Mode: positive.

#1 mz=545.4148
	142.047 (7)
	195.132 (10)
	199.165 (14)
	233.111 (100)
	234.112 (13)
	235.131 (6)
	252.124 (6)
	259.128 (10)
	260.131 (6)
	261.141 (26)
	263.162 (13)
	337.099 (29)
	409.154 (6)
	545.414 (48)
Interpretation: Ion formula probably C32H58NaO5+. A better scan would help confirm this. Much of the strong signal is not assigned to this ion. RT 659 s.

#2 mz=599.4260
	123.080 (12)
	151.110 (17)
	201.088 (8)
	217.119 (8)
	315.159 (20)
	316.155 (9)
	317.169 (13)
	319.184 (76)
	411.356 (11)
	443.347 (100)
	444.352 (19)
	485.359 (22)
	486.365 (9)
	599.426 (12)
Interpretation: Small ions: 123.080 C8H11O+. RT 662 s.

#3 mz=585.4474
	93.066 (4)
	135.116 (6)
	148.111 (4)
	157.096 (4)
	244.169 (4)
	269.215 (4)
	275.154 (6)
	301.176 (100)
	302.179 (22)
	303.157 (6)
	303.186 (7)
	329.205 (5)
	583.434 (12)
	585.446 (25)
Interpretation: Ion formula probably C37H61O5+. A better scan would help confirm this. Much of the strong signal is not assigned to this ion. RT 663 s.

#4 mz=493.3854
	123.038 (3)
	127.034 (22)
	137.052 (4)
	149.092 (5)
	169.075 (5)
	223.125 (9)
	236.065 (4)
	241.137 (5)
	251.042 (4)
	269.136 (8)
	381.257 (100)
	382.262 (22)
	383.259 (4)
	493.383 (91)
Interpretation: Ion formula C28H54NaO5+; adduct and structure open. A better scan would help confirm this. RT 670 s.

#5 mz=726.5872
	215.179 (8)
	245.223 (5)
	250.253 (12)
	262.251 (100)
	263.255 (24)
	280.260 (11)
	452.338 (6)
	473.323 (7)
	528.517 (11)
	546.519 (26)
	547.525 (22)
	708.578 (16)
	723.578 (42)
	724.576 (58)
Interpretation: Ion C42H80NO8+, likely [M+H]+ of C42H79NO8; structure open. RT 670 s.

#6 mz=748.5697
	177.111 (5)
	203.175 (5)
	227.200 (66) = C14H27O2+
	266.986 (4)
	271.224 (4)
	300.168 (4)
	311.290 (8)
	337.278 (4)
	365.130 (4)
	456.303 (4)
	727.583 (4)
	745.551 (8)
	746.527 (5)
	748.568 (100) = C42H79NNaO8+ precursor
Interpretation: Ion formula probably C42H79NNaO8+. Another ion of the same compound would help confirm this. Estimated probability 0.54. RT 670 s.

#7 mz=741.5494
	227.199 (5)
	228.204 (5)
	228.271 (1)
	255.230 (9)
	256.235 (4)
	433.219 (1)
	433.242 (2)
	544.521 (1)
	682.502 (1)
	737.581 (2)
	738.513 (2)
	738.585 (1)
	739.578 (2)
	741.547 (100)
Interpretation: No confident match or formula. RT 671 s.

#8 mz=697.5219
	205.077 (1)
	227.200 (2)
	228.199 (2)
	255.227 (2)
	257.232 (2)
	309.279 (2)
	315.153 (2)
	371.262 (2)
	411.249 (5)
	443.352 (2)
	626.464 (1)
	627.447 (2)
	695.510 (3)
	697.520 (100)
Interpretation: Ion formula probably C38H74NaO9+. Another ion of the same compound would help confirm this. RT 678 s.

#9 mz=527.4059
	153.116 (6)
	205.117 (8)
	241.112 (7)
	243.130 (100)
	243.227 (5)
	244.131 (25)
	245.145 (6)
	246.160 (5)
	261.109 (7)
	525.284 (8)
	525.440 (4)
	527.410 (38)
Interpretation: Ion formula probably C29H55N2O6+. A better scan would help confirm this. Much of the strong signal is not assigned to this ion. RT 681 s.

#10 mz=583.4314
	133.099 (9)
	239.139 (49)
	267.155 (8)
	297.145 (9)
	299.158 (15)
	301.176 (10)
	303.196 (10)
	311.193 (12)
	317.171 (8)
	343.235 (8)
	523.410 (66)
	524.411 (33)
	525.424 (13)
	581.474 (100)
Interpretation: Ion formula probably C35H60NaO5+. Another ion of the same compound would help confirm this. RT 681 s.

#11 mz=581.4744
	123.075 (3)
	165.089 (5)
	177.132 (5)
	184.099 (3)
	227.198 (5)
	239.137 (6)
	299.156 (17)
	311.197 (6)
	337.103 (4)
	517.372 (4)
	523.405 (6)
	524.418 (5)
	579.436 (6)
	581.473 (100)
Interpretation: Ion formula probably C33H66NaO6+. Another ion of the same compound would help confirm this. RT 684 s.

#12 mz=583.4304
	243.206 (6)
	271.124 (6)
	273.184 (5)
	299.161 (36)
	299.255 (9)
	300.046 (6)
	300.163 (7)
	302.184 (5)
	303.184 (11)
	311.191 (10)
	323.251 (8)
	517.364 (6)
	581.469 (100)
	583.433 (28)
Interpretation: Ion formula probably C35H60NaO5+. Another ion of the same compound would help confirm this. Much of the strong signal is not assigned to this ion. RT 685 s.

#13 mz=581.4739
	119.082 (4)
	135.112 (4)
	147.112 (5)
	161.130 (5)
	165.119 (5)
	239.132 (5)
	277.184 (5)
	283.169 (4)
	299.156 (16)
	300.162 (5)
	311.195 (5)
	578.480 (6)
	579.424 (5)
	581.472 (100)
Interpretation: Ion formula probably C33H66NaO6+. Another ion of the same compound would help confirm this. RT 686 s.

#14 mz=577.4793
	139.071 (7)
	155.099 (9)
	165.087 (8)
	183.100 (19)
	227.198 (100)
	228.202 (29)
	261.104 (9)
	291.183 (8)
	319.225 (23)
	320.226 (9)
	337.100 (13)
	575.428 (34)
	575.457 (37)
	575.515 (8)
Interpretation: Ion formula probably C36H65O5+. The call may need more than this one scan. Much of the strong signal is not assigned to this ion. RT 687 s.

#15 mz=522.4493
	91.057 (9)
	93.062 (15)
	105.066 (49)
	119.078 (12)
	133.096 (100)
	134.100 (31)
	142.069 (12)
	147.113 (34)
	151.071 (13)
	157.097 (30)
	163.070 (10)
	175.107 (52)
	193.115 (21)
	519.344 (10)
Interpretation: Ion formula probably C32H60NO4+. A better scan would help confirm this. Much of the strong signal is not assigned to this ion. RT 688 s.

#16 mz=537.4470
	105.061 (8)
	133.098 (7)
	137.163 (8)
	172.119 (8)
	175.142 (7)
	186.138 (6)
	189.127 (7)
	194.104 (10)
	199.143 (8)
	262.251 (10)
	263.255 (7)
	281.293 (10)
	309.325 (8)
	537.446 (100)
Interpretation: Ion formula probably C31H62NaO5+. Another ion of the same compound would help confirm this. RT 694 s.

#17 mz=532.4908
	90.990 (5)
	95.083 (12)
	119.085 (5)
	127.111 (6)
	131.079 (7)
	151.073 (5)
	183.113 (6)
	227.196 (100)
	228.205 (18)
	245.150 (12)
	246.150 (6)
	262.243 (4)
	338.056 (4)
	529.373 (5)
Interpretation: Ion formula C31H66NO5+; adduct and structure open. A better scan would help confirm this. Much of the strong signal is not assigned to this ion. RT 699 s.

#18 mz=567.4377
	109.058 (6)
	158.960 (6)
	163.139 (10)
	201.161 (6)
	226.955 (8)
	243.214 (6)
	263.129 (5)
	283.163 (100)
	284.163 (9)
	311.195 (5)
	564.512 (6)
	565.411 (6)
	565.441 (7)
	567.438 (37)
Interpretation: Ion formula probably C37H59O4+. A better scan would help confirm this. Much of the strong signal is not assigned to this ion. RT 700 s.

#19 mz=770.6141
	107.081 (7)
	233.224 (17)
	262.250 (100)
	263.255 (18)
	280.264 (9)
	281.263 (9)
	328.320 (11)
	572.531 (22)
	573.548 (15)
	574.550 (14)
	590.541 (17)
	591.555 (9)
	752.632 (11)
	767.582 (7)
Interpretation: Ion formula C44H84NO9+; adduct and structure open. A better scan would help confirm this. RT 708 s.

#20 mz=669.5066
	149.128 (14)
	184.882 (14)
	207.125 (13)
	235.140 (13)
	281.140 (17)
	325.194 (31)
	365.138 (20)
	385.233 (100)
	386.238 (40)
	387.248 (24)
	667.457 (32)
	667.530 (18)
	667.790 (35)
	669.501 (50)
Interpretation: Ion formula probably C42H69O6+. A better scan would help confirm this. Much of the strong signal is not assigned to this ion. RT 709 s.

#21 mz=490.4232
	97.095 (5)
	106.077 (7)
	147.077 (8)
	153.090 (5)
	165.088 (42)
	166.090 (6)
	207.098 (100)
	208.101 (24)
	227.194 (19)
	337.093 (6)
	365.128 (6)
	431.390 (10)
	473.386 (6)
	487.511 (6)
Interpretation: Ion formula C31H56NO3+; adduct and structure open. A better scan would help confirm this. Much of the strong signal is not assigned to this ion. RT 723 s.

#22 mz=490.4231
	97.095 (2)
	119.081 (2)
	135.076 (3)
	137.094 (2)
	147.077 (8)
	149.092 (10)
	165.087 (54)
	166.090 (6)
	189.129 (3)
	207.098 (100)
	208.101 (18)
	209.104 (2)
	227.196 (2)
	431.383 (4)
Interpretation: Ion formula C31H56NO3+; adduct and structure open. A better scan would help confirm this. Much of the strong signal is not assigned to this ion. RT 727 s.

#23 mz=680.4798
	117.088 (8)
	337.103 (46)
	338.107 (9)
	365.135 (100)
	366.139 (25)
	439.200 (10) = C26H32O4P+
	495.267 (52) = C30H40O4P+
	496.270 (19)
	551.327 (63) = C34H48O4P+
	552.331 (24)
	607.391 (56) = C38H56O4P+
	608.397 (20)
	663.455 (29) = C42H64O4P+
	664.456 (15)
Interpretation: Ion formula probably C42H67NO4P+. A better scan would help confirm this. Estimated probability 0.84. RT 751 s.

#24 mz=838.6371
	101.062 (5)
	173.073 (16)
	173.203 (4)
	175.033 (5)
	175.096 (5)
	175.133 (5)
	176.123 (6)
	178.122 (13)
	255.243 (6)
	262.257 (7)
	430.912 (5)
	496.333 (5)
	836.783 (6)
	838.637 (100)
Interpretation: Ion formula probably C46H89NNaO10+. Another ion of the same compound would help confirm this. RT 756 s.

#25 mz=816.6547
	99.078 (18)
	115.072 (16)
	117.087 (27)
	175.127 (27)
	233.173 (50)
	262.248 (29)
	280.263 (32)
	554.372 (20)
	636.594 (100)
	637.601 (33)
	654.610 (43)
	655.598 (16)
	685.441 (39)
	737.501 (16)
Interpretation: Probably HexCer 40:1;O4, C46H89NO10, as [M+H]+. RT 757 s.

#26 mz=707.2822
	283.262 (6)
	337.102 (4)
	365.135 (100) = C20H22NaO5+
	366.140 (25)
	367.138 (8)
	495.266 (14)
	551.328 (18)
	552.328 (8)
	563.374 (5)
	607.389 (24)
	608.391 (12)
	663.450 (21)
	705.474 (9)
	705.571 (12)
Interpretation: Ion formula probably C40H44NaO10+. A better scan would help confirm this. Estimated probability 0.78. RT 765 s.

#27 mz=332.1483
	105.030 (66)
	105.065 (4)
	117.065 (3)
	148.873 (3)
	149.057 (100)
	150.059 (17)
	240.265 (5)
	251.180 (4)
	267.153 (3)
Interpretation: Ion formula C18H22NO5+; adduct and structure open. A better scan would help confirm this. Much of the strong signal is not assigned to this ion. RT 771 s.

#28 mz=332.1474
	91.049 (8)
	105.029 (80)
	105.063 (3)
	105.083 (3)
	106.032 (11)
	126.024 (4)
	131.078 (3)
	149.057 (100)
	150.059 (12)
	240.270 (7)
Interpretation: Ion formula probably C18H22NO5+. A better scan would help confirm this. Much of the strong signal is not assigned to this ion. RT 772 s.

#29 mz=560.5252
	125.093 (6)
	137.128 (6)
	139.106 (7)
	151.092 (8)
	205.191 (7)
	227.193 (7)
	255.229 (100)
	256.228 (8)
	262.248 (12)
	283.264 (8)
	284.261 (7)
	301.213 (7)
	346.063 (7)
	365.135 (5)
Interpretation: Ion formula probably C33H70NO5+. A better scan would help confirm this. Much of the strong signal is not assigned to this ion. RT 777 s.

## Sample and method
Organism: Homo sapiens
Mass spectrometer: maXis
Study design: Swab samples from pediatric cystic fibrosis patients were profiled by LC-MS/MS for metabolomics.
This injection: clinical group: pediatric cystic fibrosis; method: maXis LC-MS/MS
Data set: Pediatric CF samples
